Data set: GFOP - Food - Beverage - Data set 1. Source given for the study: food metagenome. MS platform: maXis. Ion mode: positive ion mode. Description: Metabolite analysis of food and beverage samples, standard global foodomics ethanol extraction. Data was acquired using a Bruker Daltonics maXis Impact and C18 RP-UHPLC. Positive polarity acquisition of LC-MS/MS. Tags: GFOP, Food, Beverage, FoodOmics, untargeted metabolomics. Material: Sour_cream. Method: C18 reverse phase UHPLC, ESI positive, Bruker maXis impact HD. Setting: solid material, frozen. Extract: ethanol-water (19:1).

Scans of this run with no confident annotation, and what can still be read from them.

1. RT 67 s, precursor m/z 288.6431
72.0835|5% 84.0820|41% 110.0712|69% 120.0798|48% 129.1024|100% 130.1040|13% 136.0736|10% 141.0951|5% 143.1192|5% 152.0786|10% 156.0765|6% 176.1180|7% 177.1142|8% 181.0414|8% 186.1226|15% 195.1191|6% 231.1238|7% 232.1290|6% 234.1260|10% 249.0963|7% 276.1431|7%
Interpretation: Unassigned.

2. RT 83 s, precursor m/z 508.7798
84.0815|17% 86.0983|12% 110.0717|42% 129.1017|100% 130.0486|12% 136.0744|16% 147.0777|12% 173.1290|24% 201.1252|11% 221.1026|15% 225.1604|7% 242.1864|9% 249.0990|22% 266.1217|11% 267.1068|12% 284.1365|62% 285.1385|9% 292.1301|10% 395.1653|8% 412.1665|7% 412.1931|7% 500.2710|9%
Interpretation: Fragments with one fitting formula: 173.1290 C8H17N2O2+, 110.0717 C5H8N3+, 84.0815 C5H10N+.

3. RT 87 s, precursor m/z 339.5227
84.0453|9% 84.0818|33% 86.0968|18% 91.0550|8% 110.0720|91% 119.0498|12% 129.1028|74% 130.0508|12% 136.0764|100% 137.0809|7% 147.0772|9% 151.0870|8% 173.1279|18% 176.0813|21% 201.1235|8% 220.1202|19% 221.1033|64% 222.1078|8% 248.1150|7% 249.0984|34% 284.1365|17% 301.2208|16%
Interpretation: Fragments with one fitting formula: 136.0764 C8H10NO+, 130.0508 C5H8NO3+, 129.1028 C6H13N2O+, 91.0550 C7H7+, 86.0968 C5H12N+.
